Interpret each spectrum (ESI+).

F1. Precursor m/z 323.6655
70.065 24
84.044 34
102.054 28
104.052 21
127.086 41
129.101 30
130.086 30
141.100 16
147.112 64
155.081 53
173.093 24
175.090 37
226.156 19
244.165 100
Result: Fragments with one fitting formula: 102.054 C4H8NO2+, 84.044 C4H6NO+, 70.065 C4H8N+. Often a marker: 84.044 (glutamate or glutamine fragment), 70.065 (proline immonium); isomers are possible. Elutes at 34 s.

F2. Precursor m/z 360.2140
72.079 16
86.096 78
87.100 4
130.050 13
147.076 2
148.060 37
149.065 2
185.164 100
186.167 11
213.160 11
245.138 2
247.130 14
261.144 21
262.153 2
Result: Tentatively Ile-Val-Glu, CCC(C)C(N)C(=O)NC(C(=O)NC(CCC(=O)O)C(=O)O)C(C)C or a related isomer (C16H29N3O6, [M+H]+). Elutes at 45 s.
Assigned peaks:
261.144 = C11H21N2O5+ (C5H9NO lost)
247.130 = C13H17N3O2+•
185.164 = C10H21N2O+
148.060 = C5H10NO4+
130.050 = C5H8NO3+
86.096 = C5H12N+
72.079 = C4H10N+
Candidates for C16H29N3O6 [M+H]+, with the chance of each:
0.18 Leu-Val-Glu, CC(C)CC(N)C(=O)NC(C(=O)NC(CCC(=O)O)C(=O)O)C(C)C
0.09 Ile-Val-Glu, CCC(C)C(N)C(=O)NC(C(=O)NC(CCC(=O)O)C(=O)O)C(C)C
0.04 Val-Leu-Glu, CC(C)CC(NC(=O)C(N)C(C)C)C(=O)NC(CCC(=O)O)C(=O)O
0.69 other

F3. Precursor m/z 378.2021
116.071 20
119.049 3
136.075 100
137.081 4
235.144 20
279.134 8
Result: [M+H]+ of C19H27N3O5; probably Tyr-Val-Pro, CC(C)C(NC(=O)C(N)Cc1ccc(O)cc1)C(=O)N1CCCC1C(=O)O or a near isomer. Likely class: Carboxylic acids and derivatives. Elutes at 107 s.
Assigned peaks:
235.144 = C13H19N2O2+
136.075 = C8H10NO+
116.071 = C5H10NO2+
Candidates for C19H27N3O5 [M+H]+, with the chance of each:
0.79 Tyr-Val-Pro, CC(C)C(NC(=O)C(N)Cc1ccc(O)cc1)C(=O)N1CCCC1C(=O)O
0.21 other

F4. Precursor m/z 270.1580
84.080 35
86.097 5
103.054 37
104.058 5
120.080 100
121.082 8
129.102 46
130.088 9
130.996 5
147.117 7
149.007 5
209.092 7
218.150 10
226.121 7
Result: Fragments with one fitting formula: 129.102 C6H13N2O+, 120.080 C8H10N+, 103.054 C8H7+, 86.097 C5H12N+, 84.080 C5H10N+. Often a marker: 120.080 (phenylalanine immonium), 84.080 (lysine or pipecolate immonium); isomers are possible. Elutes at 130 s.

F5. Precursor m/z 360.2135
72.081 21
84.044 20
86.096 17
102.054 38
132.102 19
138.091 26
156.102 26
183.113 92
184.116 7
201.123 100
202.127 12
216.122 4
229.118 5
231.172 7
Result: Tentatively Glu-Val-Leu, CC(C)CC(NC(=O)C(NC(=O)C(N)CCC(=O)O)C(C)C)C(=O)O or a related isomer (C16H29N3O6, [M+H]+). Elutes at 149 s.
Assigned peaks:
229.118 = C10H17N2O4+
216.122 = C10H18NO4+
201.123 = C9H17N2O3+
183.113 = C9H15N2O2+
138.091 = C8H12NO+
132.102 = C6H14NO2+
102.054 = C4H8NO2+
86.096 = C5H12N+
84.044 = C4H6NO+
72.081 = C4H10N+
Candidates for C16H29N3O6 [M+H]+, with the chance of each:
0.32 Glu-Val-Leu, CC(C)CC(NC(=O)C(NC(=O)C(N)CCC(=O)O)C(C)C)C(=O)O
0.11 Glu-Val-Ile, CCC(C)C(NC(=O)C(NC(=O)C(N)CCC(=O)O)C(C)C)C(=O)O
0.57 other

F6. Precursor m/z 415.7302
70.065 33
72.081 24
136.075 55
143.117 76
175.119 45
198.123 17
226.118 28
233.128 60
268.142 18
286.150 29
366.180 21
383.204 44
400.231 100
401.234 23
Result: Fragments with one fitting formula: 72.081 C4H10N+, 70.065 C4H8N+. Often a marker: 70.065 (proline immonium); isomers are possible. Elutes at 152 s.

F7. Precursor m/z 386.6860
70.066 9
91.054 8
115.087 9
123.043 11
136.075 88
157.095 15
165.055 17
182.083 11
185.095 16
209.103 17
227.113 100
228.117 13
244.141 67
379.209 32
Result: Fragments with one fitting formula: 115.087 C5H11N2O+, 91.054 C7H7+, 70.066 C4H8N+. Elutes at 153 s.

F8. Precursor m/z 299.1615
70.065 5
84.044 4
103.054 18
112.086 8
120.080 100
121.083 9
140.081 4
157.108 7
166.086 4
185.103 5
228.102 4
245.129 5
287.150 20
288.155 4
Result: Fragments with one fitting formula: 120.080 C8H10N+, 103.054 C8H7+. Often a marker: 120.080 (phenylalanine immonium); isomers are possible. Elutes at 163 s.

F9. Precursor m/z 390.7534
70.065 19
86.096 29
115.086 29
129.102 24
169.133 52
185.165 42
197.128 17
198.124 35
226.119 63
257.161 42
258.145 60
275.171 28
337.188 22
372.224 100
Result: Fragments with one fitting formula: 169.133 C9H17N2O+, 115.086 C5H11N2O+, 86.096 C5H12N+, 70.065 C4H8N+. Often a marker: 86.096 (leucine or isoleucine immonium), 70.065 (proline immonium); isomers are possible. Elutes at 166 s.

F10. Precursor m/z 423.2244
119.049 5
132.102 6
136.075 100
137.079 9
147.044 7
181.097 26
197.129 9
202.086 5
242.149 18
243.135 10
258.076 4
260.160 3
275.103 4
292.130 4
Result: Tentatively Tyr-Gln-Leu, CC(C)CC(NC(=O)C(CCC(N)=O)NC(=O)C(N)Cc1ccc(O)cc1)C(=O)O or a related isomer (C20H30N4O6, [M+H]+). Elutes at 173 s.
Assigned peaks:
243.135 = C14H17N3O+•
242.149 = C11H20N3O3+
202.086 = C12H12NO2+
197.129 = C10H17N2O2+
181.097 = C9H13N2O2+
147.044 = C9H7O2+
136.075 = C8H10NO+
132.102 = C6H14NO2+
119.049 = C8H7O+
Candidates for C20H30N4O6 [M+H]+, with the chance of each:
0.34 Tyr-Gln-Leu, CC(C)CC(NC(=O)C(CCC(N)=O)NC(=O)C(N)Cc1ccc(O)cc1)C(=O)O
0.11 Tyr-Gln-Ile, CCC(C)C(NC(=O)C(CCC(N)=O)NC(=O)C(N)Cc1ccc(O)cc1)C(=O)O
0.55 other

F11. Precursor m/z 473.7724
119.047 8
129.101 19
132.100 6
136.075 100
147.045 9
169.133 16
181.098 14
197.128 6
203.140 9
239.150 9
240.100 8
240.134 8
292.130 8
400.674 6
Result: Fragments with one fitting formula: 169.133 C9H17N2O+, 136.075 C8H10NO+. Often a marker: 136.075 (tyrosine immonium); isomers are possible. Elutes at 176 s.

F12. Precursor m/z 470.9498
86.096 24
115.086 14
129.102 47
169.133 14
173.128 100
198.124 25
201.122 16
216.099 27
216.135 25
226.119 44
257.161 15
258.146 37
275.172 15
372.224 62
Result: Fragments with one fitting formula: 169.133 C9H17N2O+, 129.102 C6H13N2O+, 115.086 C5H11N2O+, 86.096 C5H12N+. Often a marker: 86.096 (leucine or isoleucine immonium); isomers are possible. Elutes at 180 s.

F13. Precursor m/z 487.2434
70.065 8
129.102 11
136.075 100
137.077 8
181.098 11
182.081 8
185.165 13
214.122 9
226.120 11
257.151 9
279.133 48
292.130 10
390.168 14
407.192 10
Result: Fragments with one fitting formula: 129.102 C6H13N2O+, 70.065 C4H8N+. Elutes at 183 s.

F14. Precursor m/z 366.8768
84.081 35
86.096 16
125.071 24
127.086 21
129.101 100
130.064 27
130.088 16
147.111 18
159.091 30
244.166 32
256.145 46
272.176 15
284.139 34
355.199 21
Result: Fragments with one fitting formula: 159.091 C10H11N2+, 147.111 C6H15N2O2+, 130.064 C9H8N+, 125.071 C6H9N2O+, 86.096 C5H12N+, 84.081 C5H10N+. Often a marker: 159.091 (tryptophan immonium), 130.064 (indole methylene), 86.096 (leucine or isoleucine immonium); isomers are possible. Elutes at 184 s.

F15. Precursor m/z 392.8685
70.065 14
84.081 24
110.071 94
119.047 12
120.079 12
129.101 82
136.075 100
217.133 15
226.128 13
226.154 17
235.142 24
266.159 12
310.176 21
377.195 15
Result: Fragments with one fitting formula: 136.075 C8H10NO+, 120.079 C8H10N+, 84.081 C5H10N+, 70.065 C4H8N+. Often a marker: 136.075 (tyrosine immonium), 84.081 (lysine or pipecolate immonium); isomers are possible. Elutes at 189 s.

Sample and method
Organism: Mus musculus
MS platform: impact
Sample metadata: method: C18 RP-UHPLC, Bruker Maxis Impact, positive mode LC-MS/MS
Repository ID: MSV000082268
